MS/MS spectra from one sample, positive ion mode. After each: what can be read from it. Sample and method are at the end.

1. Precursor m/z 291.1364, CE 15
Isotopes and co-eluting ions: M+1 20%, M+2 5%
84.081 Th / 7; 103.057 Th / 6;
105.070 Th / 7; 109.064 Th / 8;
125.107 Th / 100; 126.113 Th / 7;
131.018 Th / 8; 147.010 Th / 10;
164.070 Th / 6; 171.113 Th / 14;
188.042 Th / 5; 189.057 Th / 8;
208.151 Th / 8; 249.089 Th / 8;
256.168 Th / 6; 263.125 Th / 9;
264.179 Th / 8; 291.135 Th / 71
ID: Small ions: 84.081 C5H10N+. Ranked ion formulas (unconfirmed): C12H23N2O4S+ (score 0.17, explains 75%). RT 13.7 min.

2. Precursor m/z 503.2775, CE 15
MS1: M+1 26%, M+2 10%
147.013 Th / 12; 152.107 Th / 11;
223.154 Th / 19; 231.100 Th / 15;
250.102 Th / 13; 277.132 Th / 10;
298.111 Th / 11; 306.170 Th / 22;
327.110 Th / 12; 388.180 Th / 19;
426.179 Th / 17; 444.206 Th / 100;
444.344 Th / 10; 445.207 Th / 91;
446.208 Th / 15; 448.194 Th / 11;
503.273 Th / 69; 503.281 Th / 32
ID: Precursor loses C3H9N to 444.206. RT 13.7 min.

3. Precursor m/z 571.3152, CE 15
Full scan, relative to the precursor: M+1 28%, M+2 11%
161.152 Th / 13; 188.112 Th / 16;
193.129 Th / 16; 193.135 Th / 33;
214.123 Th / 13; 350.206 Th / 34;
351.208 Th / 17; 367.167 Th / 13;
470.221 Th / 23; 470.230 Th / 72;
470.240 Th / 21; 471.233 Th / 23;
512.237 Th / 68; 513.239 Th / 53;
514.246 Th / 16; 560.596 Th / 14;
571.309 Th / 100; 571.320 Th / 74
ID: Precursor loses C3H9N to 512.237. Small ions: 161.152 C9H21O2+. RT 13.7 min.

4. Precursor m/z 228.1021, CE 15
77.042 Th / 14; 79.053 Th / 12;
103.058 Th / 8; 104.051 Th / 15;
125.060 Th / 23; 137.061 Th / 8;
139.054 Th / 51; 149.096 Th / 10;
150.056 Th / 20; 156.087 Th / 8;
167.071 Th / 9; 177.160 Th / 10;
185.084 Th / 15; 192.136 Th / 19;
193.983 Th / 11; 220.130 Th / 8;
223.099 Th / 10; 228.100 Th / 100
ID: Precursor loses C6H6 to 150.056. Ranked ion formulas (unconfirmed): C14H14NO2+ (score 0.84, explains 46%). If C14H14NO2+: peaks explained: 150.056 C8H8NO2+, 139.054 C11H7+, 125.060 C7H9O2+, 79.053 C6H7+. The spectrum may be mixed. RT 13.8 min.

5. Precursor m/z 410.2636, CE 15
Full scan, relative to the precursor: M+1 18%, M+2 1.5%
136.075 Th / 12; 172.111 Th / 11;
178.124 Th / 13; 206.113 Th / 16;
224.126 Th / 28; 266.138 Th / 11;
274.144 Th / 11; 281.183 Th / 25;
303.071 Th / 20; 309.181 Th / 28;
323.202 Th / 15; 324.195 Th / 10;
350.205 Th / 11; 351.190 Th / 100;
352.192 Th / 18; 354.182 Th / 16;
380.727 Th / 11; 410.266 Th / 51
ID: Precursor loses C3H9N to 351.190. Ranked ion formulas (unconfirmed): C21H36N3O5+ (score 0.11, explains 73%). RT 13.8 min.

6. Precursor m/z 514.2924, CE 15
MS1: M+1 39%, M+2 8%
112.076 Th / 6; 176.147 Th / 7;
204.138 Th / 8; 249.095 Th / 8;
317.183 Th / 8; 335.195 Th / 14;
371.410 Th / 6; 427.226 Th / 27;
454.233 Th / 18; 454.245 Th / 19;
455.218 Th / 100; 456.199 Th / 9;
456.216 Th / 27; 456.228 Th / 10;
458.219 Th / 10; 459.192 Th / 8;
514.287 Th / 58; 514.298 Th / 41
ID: Precursor loses C3H9N to 455.218. Ranked ion formulas (unconfirmed): C26H45NO7P+ (score 0.25, explains 77%). RT 13.8 min.

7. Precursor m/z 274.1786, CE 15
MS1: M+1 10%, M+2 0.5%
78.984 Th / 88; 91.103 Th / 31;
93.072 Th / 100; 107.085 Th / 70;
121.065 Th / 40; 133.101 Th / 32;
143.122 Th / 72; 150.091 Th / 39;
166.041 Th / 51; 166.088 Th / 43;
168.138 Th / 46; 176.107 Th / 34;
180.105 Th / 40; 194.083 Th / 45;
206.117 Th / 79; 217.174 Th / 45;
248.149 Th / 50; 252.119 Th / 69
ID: Precursor loses C5H8 to 206.117. RT 13.8 min.

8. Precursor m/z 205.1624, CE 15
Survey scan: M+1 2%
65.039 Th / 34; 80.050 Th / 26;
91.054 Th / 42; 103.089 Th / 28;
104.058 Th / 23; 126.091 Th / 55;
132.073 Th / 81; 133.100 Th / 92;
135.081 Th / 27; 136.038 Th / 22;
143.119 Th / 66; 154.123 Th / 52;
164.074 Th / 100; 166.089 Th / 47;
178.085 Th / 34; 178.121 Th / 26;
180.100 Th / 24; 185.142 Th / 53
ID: No confident match or formula. RT 13.8 min.

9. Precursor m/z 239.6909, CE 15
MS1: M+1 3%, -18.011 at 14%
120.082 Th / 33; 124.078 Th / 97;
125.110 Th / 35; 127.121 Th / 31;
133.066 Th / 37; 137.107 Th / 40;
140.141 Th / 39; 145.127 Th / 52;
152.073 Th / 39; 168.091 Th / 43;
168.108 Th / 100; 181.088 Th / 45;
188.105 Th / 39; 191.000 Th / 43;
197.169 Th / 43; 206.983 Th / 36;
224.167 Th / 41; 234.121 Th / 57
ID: No annotation. RT 13.8 min.

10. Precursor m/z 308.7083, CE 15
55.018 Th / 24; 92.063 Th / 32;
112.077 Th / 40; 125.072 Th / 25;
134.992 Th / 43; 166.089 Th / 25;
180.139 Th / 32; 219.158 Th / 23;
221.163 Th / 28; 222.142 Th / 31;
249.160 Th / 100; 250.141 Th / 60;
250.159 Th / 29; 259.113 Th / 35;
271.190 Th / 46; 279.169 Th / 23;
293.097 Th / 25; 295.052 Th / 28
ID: Small ions: 55.018 C3H3O+. The spectrum may be mixed. RT 13.8 min.

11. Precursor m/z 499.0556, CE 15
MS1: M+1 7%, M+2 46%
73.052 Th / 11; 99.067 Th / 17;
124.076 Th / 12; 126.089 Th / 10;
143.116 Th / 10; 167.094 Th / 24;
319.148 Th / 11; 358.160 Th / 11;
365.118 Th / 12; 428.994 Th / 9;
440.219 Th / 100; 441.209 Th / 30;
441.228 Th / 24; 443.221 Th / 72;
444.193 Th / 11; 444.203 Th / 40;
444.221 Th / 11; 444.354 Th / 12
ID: Unknown. RT 13.8 min.

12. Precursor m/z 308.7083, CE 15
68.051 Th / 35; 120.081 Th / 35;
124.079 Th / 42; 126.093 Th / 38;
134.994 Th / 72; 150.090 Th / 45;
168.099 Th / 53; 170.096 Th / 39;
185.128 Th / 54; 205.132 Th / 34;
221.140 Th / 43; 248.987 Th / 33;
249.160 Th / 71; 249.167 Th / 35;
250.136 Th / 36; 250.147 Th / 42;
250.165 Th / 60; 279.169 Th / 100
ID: No annotation. The spectrum may be mixed. RT 13.8 min.

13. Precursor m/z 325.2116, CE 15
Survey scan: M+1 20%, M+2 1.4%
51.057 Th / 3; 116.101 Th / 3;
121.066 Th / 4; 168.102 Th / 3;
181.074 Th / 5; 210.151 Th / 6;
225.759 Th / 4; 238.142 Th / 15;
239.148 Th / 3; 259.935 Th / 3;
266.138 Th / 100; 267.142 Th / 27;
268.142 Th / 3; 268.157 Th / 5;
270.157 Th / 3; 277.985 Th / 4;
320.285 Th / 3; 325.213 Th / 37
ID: Precursor loses C3H9N to 266.138. Ranked ion formulas (unconfirmed): C17H29N2O4+ (score 0.14, explains 53%). RT 13.8 min.

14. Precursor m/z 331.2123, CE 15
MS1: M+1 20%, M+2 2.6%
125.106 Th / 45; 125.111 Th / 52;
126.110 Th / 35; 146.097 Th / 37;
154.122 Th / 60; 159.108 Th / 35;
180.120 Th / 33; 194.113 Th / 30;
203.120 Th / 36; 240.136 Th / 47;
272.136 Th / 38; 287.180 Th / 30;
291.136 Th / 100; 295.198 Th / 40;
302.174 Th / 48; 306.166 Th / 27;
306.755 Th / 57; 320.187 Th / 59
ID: Precursor loses C3H9N to 272.136. RT 13.9 min.

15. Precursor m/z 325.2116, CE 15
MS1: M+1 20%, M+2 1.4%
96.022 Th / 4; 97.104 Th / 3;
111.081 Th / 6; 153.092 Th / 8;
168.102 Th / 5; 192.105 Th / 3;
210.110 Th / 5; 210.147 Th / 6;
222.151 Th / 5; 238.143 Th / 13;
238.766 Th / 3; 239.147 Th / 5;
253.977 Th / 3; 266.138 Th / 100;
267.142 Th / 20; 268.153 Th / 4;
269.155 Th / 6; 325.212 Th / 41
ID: Precursor loses C3H9N to 266.138. Ranked ion formulas (unconfirmed): C17H29N2O4+ (score 0.46, explains 62%). RT 13.9 min.

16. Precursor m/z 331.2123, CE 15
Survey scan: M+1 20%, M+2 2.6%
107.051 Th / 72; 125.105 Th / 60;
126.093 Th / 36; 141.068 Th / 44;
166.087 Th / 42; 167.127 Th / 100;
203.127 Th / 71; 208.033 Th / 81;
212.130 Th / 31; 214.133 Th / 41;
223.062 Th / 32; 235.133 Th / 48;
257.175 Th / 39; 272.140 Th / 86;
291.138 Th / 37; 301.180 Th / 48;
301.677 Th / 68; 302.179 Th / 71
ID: Precursor loses C3H9N to 272.140. Small ions: 126.093 C7H12NO+. RT 13.9 min.

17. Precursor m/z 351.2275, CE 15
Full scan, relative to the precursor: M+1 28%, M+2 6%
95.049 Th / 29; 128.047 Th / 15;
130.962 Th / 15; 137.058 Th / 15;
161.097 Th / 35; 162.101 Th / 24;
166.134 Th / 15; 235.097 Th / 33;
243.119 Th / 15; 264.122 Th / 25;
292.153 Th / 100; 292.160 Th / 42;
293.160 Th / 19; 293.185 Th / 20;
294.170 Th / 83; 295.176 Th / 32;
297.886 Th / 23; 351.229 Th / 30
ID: Precursor loses C3H9N to 292.153. RT 13.9 min.

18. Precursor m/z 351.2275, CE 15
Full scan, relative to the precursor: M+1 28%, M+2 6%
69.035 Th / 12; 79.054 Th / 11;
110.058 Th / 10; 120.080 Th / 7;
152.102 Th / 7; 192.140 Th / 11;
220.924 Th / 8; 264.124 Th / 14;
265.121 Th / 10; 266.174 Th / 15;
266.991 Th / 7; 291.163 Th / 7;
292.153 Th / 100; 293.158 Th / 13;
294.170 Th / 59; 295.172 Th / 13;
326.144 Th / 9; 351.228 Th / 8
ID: Precursor loses C3H9N to 292.153. Small ions: 69.035 C4H5O+. Ranked ion formulas (unconfirmed): C19H31N2O4+ (score 0.35, explains 57%). RT 13.9 min.

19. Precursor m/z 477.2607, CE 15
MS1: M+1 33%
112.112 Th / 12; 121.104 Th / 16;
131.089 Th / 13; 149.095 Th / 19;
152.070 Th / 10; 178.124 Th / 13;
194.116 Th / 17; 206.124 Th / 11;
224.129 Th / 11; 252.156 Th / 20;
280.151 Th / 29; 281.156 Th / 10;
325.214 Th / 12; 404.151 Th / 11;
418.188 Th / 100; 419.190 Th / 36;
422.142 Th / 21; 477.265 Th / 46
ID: Precursor loses C3H9N to 418.188. Small ions: 112.112 C7H14N+. RT 13.9 min.

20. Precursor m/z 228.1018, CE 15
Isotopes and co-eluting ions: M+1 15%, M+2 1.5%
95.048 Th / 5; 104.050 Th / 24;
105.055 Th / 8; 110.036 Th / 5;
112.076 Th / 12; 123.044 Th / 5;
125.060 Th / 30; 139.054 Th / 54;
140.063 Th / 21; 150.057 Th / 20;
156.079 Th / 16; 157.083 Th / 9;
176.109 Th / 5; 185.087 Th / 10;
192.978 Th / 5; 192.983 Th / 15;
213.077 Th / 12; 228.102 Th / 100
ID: Ranked ion formulas (unconfirmed): C14H14NO2+ (score 0.88, explains 65%). If C14H14NO2+: fragments: 156.079 C11H10N+, 139.054 C11H7+, 125.060 C7H9O2+, 123.044 C7H7O2+, 112.076 C6H10NO+, 104.050 C7H6N+, 95.048 C6H7O+. RT 13.9 min.

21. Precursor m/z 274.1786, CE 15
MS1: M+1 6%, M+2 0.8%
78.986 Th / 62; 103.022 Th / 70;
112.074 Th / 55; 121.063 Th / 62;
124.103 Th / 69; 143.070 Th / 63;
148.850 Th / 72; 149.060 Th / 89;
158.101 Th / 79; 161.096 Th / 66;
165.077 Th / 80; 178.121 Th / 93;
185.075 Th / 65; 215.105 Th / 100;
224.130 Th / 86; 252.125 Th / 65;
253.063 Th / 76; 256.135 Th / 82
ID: Precursor loses C3H9N to 215.105. Ranked ion formulas (unconfirmed): C17H24NO2+ (score 0.38, explains 36%). RT 14.0 min.

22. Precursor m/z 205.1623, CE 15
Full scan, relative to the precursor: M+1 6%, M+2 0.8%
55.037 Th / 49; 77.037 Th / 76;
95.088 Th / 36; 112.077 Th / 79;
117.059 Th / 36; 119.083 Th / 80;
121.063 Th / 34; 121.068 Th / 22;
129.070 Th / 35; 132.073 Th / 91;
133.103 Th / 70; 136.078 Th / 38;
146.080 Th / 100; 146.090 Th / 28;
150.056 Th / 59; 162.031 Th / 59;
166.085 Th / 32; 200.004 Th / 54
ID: Precursor loses C3H9N to 146.090. RT 14.0 min.

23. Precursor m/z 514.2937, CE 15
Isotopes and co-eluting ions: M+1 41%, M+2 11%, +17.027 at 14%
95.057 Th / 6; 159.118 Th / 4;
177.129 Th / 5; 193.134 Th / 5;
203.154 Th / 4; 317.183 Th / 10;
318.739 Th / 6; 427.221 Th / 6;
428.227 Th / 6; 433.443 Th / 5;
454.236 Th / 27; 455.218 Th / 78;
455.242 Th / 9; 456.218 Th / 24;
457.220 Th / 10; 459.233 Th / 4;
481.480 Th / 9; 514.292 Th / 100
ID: Precursor loses C3H9N to 455.218. Ranked ion formulas (unconfirmed): C26H45NO7P+ (score 0.24, explains 80%). RT 14.0 min.

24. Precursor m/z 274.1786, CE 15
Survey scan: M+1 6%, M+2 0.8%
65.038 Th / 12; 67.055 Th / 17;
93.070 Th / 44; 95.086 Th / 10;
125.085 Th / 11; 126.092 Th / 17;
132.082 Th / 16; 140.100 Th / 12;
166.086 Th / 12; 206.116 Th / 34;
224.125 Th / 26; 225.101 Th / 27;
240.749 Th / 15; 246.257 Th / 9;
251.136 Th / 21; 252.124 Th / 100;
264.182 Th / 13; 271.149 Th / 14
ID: Precursor loses C5H8 to 206.116. Small ions: 93.070 C7H9+, 67.055 C5H7+. RT 14.0 min.

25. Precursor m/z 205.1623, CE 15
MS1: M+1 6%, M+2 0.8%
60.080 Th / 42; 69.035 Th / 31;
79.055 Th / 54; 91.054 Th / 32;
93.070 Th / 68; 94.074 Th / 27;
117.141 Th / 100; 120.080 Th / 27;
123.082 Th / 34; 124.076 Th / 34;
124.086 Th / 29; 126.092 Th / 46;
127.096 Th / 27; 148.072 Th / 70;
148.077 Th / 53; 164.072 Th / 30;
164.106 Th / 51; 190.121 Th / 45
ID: No annotation. RT 14.0 min.

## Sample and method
Instrument: Waters SYNAPT G2-S
